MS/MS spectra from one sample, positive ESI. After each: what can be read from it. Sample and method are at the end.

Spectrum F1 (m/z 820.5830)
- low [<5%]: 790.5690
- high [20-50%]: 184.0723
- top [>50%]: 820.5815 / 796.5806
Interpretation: Best ion formula, uncertain: C47H83NO8P+. RT = 6.6 min

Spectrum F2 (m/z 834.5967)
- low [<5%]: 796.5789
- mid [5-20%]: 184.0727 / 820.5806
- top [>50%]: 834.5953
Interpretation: Likely formula C48H84NO8P ([M+H]+, ion C48H85NO8P+). Likely class: Glycerophospholipids. Confidence 0.81. RT = 6.6 min.
Assigned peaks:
- 184.0727 C5H15NO4P+
- 796.5789 C45H83NO8P+ loss of C3H2
- 820.5806 C47H83NO8P+ loss of CH2
- 834.5953 C48H85NO8P+ precursor

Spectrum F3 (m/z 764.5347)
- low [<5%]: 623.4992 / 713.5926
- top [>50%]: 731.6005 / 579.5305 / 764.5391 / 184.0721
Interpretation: Composition C40H79NO10P+; not identified further. Likely class: Glycerophospholipids. Confidence 0.92. RT = 6.7 min.
Assigned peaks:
- 184.0721 C5H15NO4P+
- 579.5305 C37H71O4+ loss of C3H8NO6P
- 623.4992 C34H72O7P+ loss of C6H7NO3
- 764.5391 C40H79NO10P+ precursor

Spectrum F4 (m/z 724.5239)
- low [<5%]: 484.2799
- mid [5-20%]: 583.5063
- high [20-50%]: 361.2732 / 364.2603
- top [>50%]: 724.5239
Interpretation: A weak lead: PE O-36:5, C41H74NO7P, [M+H]+. Confidence 0.59. RT = 6.8 min.
Assigned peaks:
- 361.2732 C23H37O3+
- 484.2799 C25H43NO6P+
- 583.5063 C39H67O3+ loss of C2H8NO4P
- 724.5239 C41H75NO7P+ precursor

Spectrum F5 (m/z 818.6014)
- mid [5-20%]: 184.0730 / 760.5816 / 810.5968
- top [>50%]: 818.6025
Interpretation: Best ion formula, uncertain: C48H85NO7P+. This scan alone may not settle the call. RT = 6.8 min

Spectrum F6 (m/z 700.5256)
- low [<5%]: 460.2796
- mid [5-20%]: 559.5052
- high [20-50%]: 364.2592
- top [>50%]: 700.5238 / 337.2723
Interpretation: A weak lead: PE O-34:3, C39H74NO7P, [M+H]+. Confidence 0.58. RT = 6.8 min.
Assigned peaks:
- 337.2723 C21H37O3+
- 364.2592 C18H39NO4P+
- 460.2796 C23H43NO6P+
- 559.5052 C37H67O3+ loss of C2H8NO4P
- 700.5238 C39H75NO7P+ precursor

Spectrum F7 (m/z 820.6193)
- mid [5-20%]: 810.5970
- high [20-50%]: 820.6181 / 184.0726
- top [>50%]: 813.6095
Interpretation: Best ion formula, uncertain: C48H87NO7P+. Much of the strong signal is not assigned to this ion. RT = 7.1 min

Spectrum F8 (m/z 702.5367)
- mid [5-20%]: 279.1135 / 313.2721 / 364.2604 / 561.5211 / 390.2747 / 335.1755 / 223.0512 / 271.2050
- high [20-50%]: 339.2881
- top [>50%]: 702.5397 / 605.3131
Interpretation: Composition C39H77NO7P+; not identified further. Likely class: Glycerophospholipids. Confidence 0.92. RT = 7.3 min.
Assigned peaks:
- 223.0512 C11H12O3P+
- 271.2050 C19H27O+
- 279.1135 C15H20O3P+
- 313.2721 C19H37O3+
- 335.1755 C19H28O3P+
- 339.2881 C21H39O3+
- 390.2747 C20H41NO4P+
- 561.5211 C37H69O3+ loss of C2H8NO4P
- 702.5397 C39H77NO7P+ precursor

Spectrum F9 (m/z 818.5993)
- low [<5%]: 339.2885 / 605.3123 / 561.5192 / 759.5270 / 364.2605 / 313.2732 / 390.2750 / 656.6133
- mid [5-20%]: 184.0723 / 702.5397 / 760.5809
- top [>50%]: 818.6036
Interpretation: Likely formula C48H84NO7P ([M+H]+, ion C48H85NO7P+). Likely class: Glycerophospholipids. This scan alone may not settle the call. Confidence 0.72. RT = 7.3 min.
Assigned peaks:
- 184.0723 C5H15NO4P+
- 313.2732 C19H37O3+
- 339.2885 C21H39O3+
- 561.5192 C37H69O3+
- 759.5270 C45H76O7P+ loss of C3H9N
- 818.6036 C48H85NO7P+ precursor

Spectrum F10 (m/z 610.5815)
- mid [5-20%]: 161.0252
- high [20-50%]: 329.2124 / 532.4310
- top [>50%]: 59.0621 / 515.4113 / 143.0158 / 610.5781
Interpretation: Likely inorganic or metal-containing ion. This scan alone may not settle the call. Confidence 0.72. RT = 7.3 min

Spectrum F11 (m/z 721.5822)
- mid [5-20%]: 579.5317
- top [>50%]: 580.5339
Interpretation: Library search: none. Formula candidates: C39H82N2O7P+ (95% of fragment height). RT = 7.4 min

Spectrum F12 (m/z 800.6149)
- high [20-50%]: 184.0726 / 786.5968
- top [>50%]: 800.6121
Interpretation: Best ion formula, uncertain: C45H87NO8P+. RT = 7.4 min.
Assigned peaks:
- 184.0726 C5H15NO4P+
- 786.5968 C44H85NO8P+ loss of CH2
- 800.6121 C45H87NO8P+ precursor

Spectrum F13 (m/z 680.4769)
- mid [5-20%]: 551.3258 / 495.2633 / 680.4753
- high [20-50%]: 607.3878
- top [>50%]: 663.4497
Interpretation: Likely Tris(2,4-di-tert-butylphenyl)phosphate, CC(C)(C)c1ccc(OP(=O)(Oc2ccc(C(C)(C)C)cc2C(C)(C)C)Oc2ccc(C(C)(C)C)cc2C(C)(C)C)c(C(C)(C)C)c1 (C42H63O4P, [M+NH4]+). Likely class: Organic phosphoric acids and derivatives. Confidence 0.73. RT = 7.7 min.
Chance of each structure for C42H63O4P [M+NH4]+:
- Tris(2,4-di-tert-butylphenyl)phosphate, CC(C)(C)c1ccc(OP(=O)(Oc2ccc(C(C)(C)C)cc2C(C)(C)C)Oc2ccc(C(C)(C)C)cc2C(C)(C)C)c(C(C)(C)C)c1: 0.73
- tris(3,5-ditert-butylphenyl) phosphate, CC(C)(C)c1cc(OP(=O)(Oc2cc(C(C)(C)C)cc(C(C)(C)C)c2)Oc2cc(C(C)(C)C)cc(C(C)(C)C)c2)cc(C(C)(C)C)c1: 0.04
- not listed: 0.23
Assigned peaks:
- 495.2633 C30H40O4P+ loss of C12H27N
- 551.3258 C34H48O4P+ loss of C8H19N
- 607.3878 C38H56O4P+ loss of C4H11N
- 663.4497 C42H64O4P+ loss of NH3
- 680.4753 C42H67NO4P+ precursor

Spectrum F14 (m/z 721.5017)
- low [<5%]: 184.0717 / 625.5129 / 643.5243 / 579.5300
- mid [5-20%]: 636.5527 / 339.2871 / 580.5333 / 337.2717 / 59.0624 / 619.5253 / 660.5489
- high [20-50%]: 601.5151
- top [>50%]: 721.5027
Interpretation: Best ion formula, uncertain: C44H70N2O4P+. Another ion of the same compound would help confirm this. RT = 7.7 min

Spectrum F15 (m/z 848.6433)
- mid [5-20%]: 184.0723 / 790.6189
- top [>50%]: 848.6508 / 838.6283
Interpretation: Best ion formula, uncertain: C50H91NO7P+. This scan alone may not settle the call. RT = 7.8 min

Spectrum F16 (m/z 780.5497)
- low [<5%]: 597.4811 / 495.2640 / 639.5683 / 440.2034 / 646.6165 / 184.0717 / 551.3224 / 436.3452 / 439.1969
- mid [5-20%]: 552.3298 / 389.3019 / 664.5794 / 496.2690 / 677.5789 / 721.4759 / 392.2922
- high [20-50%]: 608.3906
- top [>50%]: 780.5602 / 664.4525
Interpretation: Best ion formula, uncertain: C42H80NNaO8P+. Likely class: Glycerophospholipids. Confidence 0.58. RT = 7.8 min.
Assigned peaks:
- 639.5683 C41H76NaO3+ loss of CH4NO5P
- 721.4759 C39H71NaO8P+ loss of C3H9N

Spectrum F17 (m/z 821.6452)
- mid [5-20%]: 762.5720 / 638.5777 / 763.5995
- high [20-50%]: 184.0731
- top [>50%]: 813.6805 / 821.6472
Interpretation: Best ion formula, uncertain: C46H91N2NaO6P+. RT = 7.9 min

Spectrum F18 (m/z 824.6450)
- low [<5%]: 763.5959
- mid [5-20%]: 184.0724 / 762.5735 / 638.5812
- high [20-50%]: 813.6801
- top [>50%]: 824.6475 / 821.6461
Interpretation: Best ion formula, uncertain: C48H91NO7P+. This scan alone may not settle the call. RT = 7.9 min

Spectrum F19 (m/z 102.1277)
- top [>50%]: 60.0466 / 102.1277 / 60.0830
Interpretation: Best ion formula, uncertain: C6H16N+. Much of the strong signal is not assigned to this ion. RT = 7.9 min

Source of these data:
Sample origin: Homo sapiens
Sample: material: plasma
Title: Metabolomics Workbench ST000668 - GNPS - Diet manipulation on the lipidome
